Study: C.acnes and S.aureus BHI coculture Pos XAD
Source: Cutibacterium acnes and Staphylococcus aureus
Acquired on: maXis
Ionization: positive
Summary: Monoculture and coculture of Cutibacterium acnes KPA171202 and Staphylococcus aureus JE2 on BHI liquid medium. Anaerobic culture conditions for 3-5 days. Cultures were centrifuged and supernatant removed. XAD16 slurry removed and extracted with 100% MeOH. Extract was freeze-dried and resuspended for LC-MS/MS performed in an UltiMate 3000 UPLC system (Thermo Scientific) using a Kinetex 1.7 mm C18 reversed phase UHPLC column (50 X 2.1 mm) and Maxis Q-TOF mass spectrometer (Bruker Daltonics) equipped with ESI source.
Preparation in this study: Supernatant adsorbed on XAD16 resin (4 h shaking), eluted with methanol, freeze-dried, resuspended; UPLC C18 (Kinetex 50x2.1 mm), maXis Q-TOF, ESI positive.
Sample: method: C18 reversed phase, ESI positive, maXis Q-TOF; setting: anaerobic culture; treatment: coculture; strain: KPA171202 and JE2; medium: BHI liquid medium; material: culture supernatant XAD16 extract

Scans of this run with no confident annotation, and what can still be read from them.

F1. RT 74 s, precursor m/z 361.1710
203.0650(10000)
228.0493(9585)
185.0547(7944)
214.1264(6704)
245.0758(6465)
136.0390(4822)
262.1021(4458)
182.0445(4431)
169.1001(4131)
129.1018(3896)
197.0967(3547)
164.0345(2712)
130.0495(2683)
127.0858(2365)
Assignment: Tentatively Val-Asn-Glu, CC(C)C(N)C(=O)NC(CC(N)=O)C(=O)NC(CCC(=O)O)C(=O)O or a related isomer (C14H24N4O7, [M+H]+).
Possible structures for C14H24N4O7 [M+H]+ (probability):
  Val-Asn-Glu, CC(C)C(N)C(=O)NC(CC(N)=O)C(=O)NC(CCC(=O)O)C(=O)O, p=51%
  Val-Asp-Gln, CC(C)C(N)C(=O)NC(CC(=O)O)C(=O)NC(CCC(N)=O)C(=O)O, p=6%
  other, p=43%
Fragment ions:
  262.1021 C9H16N3O6+ loss of C5H9NO
  245.0758 C9H13N2O6+ loss of C5H12N2O
  228.0493 C9H10NO6+ loss of C5H15N3O
  203.0650 C7H11N2O5+ loss of C7H14N2O2
  185.0547 C7H9N2O4+ loss of C7H16N2O3
  182.0445 C8H8NO4+ loss of C6H17N3O3
  164.0345 C8H6NO3+ loss of C6H19N3O4
  136.0390 C7H6NO2+
  130.0495 C5H8NO3+
  129.1018 C6H13N2O+
  127.0858 C6H11N2O+

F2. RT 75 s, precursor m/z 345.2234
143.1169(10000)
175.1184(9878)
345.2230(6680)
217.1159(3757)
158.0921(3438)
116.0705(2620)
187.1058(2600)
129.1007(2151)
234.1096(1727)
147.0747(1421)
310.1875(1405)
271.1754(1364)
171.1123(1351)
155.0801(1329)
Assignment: Tentatively Gly-Ile-Arg, CCC(C)C(NC(=O)CN)C(=O)NC(CCCN=C(N)N)C(=O)O or a related isomer (C14H28N6O4, [M+H]+). Likely class: Polypeptides.
Fragment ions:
  345.2230 C14H29N6O4+ precursor
  310.1875 C14H24N5O3+ loss of H2O + NH3
  271.1754 C12H23N4O3+ loss of C2H6N2O
  234.1096 C11H14N4O2+•
  175.1184 C6H15N4O2+ loss of C8H14N2O2
  171.1123 C8H15N2O2+ loss of C6H14N4O2
  158.0921 C6H12N3O2+ loss of C8H17N3O2
  143.1169 C7H15N2O+
  116.0705 C5H10NO2+

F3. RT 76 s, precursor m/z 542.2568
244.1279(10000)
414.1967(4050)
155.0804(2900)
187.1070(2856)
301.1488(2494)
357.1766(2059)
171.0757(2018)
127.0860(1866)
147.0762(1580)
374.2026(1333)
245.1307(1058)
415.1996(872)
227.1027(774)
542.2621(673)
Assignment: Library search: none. Formula: undetermined. By mass alone: 171.0757 C7H11N2O3+.

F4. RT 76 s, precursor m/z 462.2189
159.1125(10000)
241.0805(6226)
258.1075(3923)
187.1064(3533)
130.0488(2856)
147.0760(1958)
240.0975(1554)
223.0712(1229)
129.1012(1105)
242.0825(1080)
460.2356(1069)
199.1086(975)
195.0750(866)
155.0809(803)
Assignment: Ion C18H32N5O9+, likely [M+H]+ of C18H31N5O9; structure open.
Fragment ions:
  258.1075 C10H16N3O5+
  241.0805 C10H13N2O5+
  240.0975 C10H14N3O4+
  223.0712 C10H11N2O4+
  195.0750 C9H11N2O3+
  187.1064 C8H15N2O3+
  159.1125 C7H15N2O2+
  155.0809 C7H11N2O2+
  147.0760 C5H11N2O3+
  130.0488 C5H8NO3+
  129.1012 C6H13N2O+

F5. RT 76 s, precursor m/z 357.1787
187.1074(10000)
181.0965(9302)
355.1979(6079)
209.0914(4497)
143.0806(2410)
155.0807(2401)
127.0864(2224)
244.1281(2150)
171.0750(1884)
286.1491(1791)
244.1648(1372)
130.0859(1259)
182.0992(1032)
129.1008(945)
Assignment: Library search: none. Formula: undetermined. By mass alone: 143.0806 C6H11N2O2+, 127.0864 C6H11N2O+.

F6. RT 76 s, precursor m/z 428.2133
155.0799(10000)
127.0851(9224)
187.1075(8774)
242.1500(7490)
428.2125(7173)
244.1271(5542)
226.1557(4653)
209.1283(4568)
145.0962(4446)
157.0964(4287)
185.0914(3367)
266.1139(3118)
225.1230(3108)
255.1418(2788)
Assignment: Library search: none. Formula: undetermined. By mass alone: 145.0962 C6H13N2O2+.

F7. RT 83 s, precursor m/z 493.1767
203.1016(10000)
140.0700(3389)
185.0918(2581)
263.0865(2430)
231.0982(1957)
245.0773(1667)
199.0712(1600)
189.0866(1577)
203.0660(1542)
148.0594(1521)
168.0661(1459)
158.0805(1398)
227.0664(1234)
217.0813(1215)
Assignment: Ion C18H29N4O12+, likely [M+H]+ of C18H28N4O12; structure open. Likely class: Polypeptides.
Possible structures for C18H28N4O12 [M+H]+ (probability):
  CC(O)C(N)C(=O)NC(CCC(=O)O)C(=O)NC(CC(=O)O)C(=O)NC(CCC(=O)O)C(=O)O (in silico), p=12%
  other, p=88%
Fragment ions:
  263.0865 C9H15N2O7+
  245.0773 C9H13N2O6+
  231.0982 C9H15N2O5+
  227.0664 C9H11N2O5+
  217.0813 C8H13N2O5+
  203.1016 C8H15N2O4+
  203.0660 C7H11N2O5+
  199.0712 C8H11N2O4+
  189.0866 C7H13N2O4+
  185.0918 C8H13N2O3+
  158.0805 C7H12NO3+
  148.0594 C5H10NO4+
  140.0700 C7H10NO2+

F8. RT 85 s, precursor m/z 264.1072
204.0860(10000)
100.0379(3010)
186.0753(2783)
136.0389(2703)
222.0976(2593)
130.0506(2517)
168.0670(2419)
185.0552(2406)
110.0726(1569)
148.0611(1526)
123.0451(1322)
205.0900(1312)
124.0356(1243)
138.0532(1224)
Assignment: Ion C10H18NO7+, likely [M+H]+ of C10H17NO7; structure open. This scan alone may not settle the call.
Fragment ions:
  222.0976 C8H16NO6+ loss of C2H2O
  204.0860 C8H14NO5+ loss of C2H4O2
  186.0753 C8H12NO4+ loss of C2H6O3
  136.0389 C7H6NO2+ loss of C3H12O5

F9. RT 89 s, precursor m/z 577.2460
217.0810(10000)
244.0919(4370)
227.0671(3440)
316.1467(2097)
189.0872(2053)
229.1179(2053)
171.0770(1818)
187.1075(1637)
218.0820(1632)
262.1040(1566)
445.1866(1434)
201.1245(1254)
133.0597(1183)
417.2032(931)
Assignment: Ion C22H37N6O12+, likely [M+H]+ of C22H36N6O12; structure open. Likely class: Carboxylic acids and derivatives.
Fragment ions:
  445.1866 C13H29N6O11+ loss of C9H8O
  244.0919 C9H14N3O5+
  227.0671 C10H7N6O+
  217.0810 C8H13N2O5+
  201.1245 C12H15N3+•
  187.1075 C8H15N2O3+
  171.0770 C7H11N2O3+
  133.0597 C4H9N2O3+

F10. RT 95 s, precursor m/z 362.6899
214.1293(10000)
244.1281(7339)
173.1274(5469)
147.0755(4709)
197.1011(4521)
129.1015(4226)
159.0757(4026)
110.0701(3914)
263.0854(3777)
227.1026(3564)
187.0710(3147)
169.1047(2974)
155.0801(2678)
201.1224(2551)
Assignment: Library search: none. Formula: undetermined. By mass alone: 159.0757 C6H11N2O3+, 147.0755 C5H11N2O3+, 110.0701 C5H8N3+. Possible markers: 110.0701 (histidine immonium).

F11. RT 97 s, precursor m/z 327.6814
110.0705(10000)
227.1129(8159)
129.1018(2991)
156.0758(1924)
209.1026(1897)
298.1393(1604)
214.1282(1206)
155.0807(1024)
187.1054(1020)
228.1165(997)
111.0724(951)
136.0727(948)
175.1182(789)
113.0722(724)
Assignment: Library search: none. Formula: undetermined. By mass alone: 110.0705 C5H8N3+. Possible markers: 110.0705 (histidine immonium).

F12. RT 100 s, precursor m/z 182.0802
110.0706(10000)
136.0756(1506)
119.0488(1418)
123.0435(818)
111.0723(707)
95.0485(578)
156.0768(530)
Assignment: Tyrosine, NC(Cc1ccc(O)cc1)C(=O)O; C9H11NO3, [M+H]+. No standard was run. Much of the strong signal is not assigned to this ion.

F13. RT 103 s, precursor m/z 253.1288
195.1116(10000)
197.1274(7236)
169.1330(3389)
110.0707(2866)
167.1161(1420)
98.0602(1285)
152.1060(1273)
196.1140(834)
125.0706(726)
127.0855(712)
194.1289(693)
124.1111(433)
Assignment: Tentatively Pro-His, O=C(O)C(Cc1cnc[nH]1)NC(=O)C1CCCN1 or a related isomer (C11H16N4O3, [M+H]+). Likely class: Carboxylic acids and derivatives.
Possible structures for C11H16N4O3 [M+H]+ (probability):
  Pro-His, O=C(O)C(Cc1cnc[nH]1)NC(=O)C1CCCN1, p=39%
  Histidylproline, NC(Cc1c[nH]cn1)C(=O)N1CCCC1C(=O)O, p=6%
  other, p=55%
Fragment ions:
  197.1274 C10H17N2O2+ loss of CN2O
  195.1116 C10H15N2O2+ loss of CH2N2O
  194.1289 C10H16N3O+ loss of CHNO2
  169.1330 C9H17N2O+ loss of C2N2O2
  152.1060 C9H14NO+ loss of C2H3N3O2
  127.0855 C6H11N2O+ loss of C5H6N2O2
  125.0706 C6H9N2O+ loss of C5H8N2O2
  124.1111 C8H14N+ loss of C3H3N3O3
  110.0707 C5H8N3+ loss of C6H9NO3
  98.0602 C5H8NO+ loss of C6H9N3O2

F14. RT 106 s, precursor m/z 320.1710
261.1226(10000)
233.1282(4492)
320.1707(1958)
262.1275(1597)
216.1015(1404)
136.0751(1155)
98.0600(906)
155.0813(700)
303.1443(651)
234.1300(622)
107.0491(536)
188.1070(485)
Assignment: Tentatively N=C(N)NCCCC1NC(=O)C(Cc2ccc(O)cc2)NC1=O or a related isomer (C15H21N5O3, [M+H]+).
Possible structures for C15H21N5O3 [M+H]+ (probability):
  N=C(N)NCCCC1NC(=O)C(Cc2ccc(O)cc2)NC1=O, p=67%
  other, p=33%
Fragment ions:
  320.1707 C15H22N5O3+ precursor
  303.1443 C15H19N4O3+ loss of NH3
  261.1226 C14H17N2O3+ loss of CH5N3
  233.1282 C13H17N2O2+ loss of C2H5N3O
  216.1015 C13H14NO2+ loss of C2H8N4O
  188.1070 C12H14NO+ loss of C3H8N4O2
  155.0813 C7H11N2O2+ loss of C8H11N3O
  136.0751 C8H10NO+ loss of C7H12N4O2
  107.0491 C7H7O+
  98.0600 C5H8NO+

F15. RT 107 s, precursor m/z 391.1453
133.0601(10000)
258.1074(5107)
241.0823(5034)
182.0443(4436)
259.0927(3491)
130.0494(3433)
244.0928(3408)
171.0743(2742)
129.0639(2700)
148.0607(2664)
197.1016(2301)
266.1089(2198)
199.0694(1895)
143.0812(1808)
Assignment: Tentatively Glu-Glu-Asn, NC(=O)CC(NC(=O)C(CCC(=O)O)NC(=O)C(N)CCC(=O)O)C(=O)O or a related isomer (C14H22N4O9, [M+H]+).
Fragment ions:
  259.0927 C10H15N2O6+ loss of C4H8N2O3
  258.1074 C10H16N3O5+ loss of C4H7NO4
  244.0928 C9H14N3O5+ loss of C5H9NO4
  241.0823 C10H13N2O5+ loss of C4H10N2O4
  182.0443 C8H8NO4+
  148.0607 C5H10NO4+
  143.0812 C6H11N2O2+
  133.0601 C4H9N2O3+
  130.0494 C5H8NO3+

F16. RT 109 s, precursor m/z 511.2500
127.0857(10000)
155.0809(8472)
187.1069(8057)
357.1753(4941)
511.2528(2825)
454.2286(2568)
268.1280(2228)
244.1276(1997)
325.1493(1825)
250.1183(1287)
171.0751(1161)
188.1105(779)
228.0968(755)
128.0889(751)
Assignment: Tentatively CC(NC(=O)C1CCCN1C(=O)CNC(=O)C1CC(O)CN1C(=O)C1CCCN1C(=O)CN)C(=O)O or a related isomer (C22H34N6O8, [M+H]+). Likely class: Polypeptides.
Possible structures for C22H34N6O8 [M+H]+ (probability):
  CC(NC(=O)C1CCCN1C(=O)CNC(=O)C1CC(O)CN1C(=O)C1CCCN1C(=O)CN)C(=O)O, p=57%
  other, p=43%
Fragment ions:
  511.2528 C22H35N6O8+ precursor
  454.2286 C20H32N5O7+ loss of C2H3NO
  357.1753 C15H25N4O6+ loss of C7H10N2O2
  325.1493 C14H21N4O5+ loss of C8H14N2O3
  268.1280 C12H18N3O4+
  250.1183 C12H16N3O3+
  244.1276 C10H18N3O4+
  228.0968 C9H14N3O4+
  187.1069 C8H15N2O3+
  171.0751 C7H11N2O3+
  155.0809 C7H11N2O2+
  127.0857 C6H11N2O+

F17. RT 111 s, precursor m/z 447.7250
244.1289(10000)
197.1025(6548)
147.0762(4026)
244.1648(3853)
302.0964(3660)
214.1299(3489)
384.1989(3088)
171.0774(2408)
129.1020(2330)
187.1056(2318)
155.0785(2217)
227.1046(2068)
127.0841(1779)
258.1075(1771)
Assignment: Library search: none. Formula: undetermined.

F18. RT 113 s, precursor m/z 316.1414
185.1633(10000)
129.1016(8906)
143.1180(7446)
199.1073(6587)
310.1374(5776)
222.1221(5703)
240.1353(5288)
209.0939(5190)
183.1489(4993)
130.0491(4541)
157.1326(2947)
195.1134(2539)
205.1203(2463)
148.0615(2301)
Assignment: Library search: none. Formula candidates: C13H23N3O4P+, score 0.10. By mass alone: 143.1180 C7H15N2O+, 130.0491 C5H8NO3+.

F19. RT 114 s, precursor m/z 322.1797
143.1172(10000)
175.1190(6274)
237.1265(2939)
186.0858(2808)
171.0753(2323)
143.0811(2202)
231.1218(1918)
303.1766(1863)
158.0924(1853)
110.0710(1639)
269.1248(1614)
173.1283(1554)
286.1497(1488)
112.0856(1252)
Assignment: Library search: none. Formula: undetermined. By mass alone: 143.0811 C6H11N2O2+.

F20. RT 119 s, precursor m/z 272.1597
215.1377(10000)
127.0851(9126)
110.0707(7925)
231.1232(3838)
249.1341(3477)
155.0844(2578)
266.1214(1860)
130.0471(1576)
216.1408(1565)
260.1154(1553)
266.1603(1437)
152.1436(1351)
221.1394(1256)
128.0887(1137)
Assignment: Ion formula probably C12H22N3O4+. This scan alone may not settle the call.

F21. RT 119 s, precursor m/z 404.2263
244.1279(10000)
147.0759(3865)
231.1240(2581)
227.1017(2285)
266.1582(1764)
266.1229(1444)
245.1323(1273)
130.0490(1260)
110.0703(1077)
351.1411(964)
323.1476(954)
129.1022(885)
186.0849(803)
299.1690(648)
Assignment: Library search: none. Formula: undetermined. By mass alone: 147.0759 C5H11N2O3+, 130.0490 C5H8NO3+, 129.1022 C6H13N2O+, 110.0703 C5H8N3+.

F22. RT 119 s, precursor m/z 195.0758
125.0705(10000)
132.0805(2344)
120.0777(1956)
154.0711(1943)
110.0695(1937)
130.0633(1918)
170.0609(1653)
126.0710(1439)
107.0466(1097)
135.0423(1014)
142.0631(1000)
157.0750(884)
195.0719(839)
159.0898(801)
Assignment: Composition C9H11N2O3+; not identified further. This scan alone may not settle the call.

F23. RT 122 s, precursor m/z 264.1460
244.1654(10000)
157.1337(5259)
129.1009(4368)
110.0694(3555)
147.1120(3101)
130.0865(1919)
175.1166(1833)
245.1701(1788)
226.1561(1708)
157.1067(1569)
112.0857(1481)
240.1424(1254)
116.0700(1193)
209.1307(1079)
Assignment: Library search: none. Formula: undetermined. By mass alone: 157.1337 C8H17N2O+, 147.1120 C6H15N2O2+, 130.0865 C6H12NO2+, 116.0700 C5H10NO2+.

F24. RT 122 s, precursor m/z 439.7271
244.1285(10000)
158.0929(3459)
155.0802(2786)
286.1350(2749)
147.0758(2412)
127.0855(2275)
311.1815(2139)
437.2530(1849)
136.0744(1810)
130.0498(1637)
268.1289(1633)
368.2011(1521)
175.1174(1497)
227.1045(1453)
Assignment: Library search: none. Formula: undetermined. By mass alone: 147.0758 C5H11N2O3+, 130.0498 C5H8NO3+.

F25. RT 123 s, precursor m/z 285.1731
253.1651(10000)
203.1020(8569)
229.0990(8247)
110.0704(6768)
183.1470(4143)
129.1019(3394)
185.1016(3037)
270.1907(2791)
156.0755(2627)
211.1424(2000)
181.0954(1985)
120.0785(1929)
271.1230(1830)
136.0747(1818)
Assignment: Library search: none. Formula: undetermined. By mass alone: 110.0704 C5H8N3+. Possible markers: 110.0704 (histidine immonium).

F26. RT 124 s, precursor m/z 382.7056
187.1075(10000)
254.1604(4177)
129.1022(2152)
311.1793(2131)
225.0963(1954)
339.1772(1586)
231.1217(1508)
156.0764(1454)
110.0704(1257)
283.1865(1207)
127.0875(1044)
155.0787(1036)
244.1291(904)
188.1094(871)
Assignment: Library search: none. Formula: undetermined. By mass alone: 129.1022 C6H13N2O+, 110.0704 C5H8N3+.

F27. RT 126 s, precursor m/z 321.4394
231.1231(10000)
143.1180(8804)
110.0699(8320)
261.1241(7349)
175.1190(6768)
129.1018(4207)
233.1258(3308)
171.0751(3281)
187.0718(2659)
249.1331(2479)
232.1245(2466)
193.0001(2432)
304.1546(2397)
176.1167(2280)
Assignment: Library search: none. Formula: undetermined.

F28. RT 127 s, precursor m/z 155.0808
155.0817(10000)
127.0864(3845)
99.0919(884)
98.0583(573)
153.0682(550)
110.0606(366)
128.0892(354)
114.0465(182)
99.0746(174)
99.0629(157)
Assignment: Tentatively Cyclo-prolylglycine, O=C1NCC(=O)N2CCCC12 or a related isomer (C7H10N2O2, [M+H]+). Likely class: Carboxylic acids and derivatives. This scan alone may not settle the call.
Possible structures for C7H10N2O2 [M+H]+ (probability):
  Cyclo-prolylglycine, O=C1NCC(=O)N2CCCC12, p=63%
  1-prop-2-enylpiperazine-2,5-dione, C=CCN1CC(=O)NCC1=O, p=16%
  4-prop-2-enylpiperazine-2,6-dione, C=CCN1CC(=O)NC(=O)C1, p=4%
  other, p=17%
Fragment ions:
  155.0817 C7H11N2O2+ precursor
  127.0864 C6H11N2O+ loss of CO
  110.0606 C6H8NO+ loss of CH3NO
  99.0919 C5H11N2+ loss of C2O2

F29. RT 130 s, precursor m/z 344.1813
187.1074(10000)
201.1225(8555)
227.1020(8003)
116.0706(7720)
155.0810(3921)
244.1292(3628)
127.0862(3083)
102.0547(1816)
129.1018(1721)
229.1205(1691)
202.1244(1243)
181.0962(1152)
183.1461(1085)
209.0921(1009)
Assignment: Ion formula probably C15H26N3O6+.
Fragment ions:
  244.1292 C10H18N3O4+ loss of C5H8O2
  229.1205 C13H15N3O+•
  227.1020 C10H15N2O4+ loss of C5H11NO2
  209.0921 C10H13N2O3+ loss of C5H13NO3
  201.1225 C9H17N2O3+ loss of C6H9NO3
  187.1074 C8H15N2O3+ loss of C7H11NO3
  181.0962 C9H13N2O2+ loss of C6H13NO4
  155.0810 C7H11N2O2+ loss of C8H15NO4
  129.1018 C6H13N2O+
  127.0862 C6H11N2O+
  116.0706 C5H10NO2+
  102.0547 C4H8NO2+
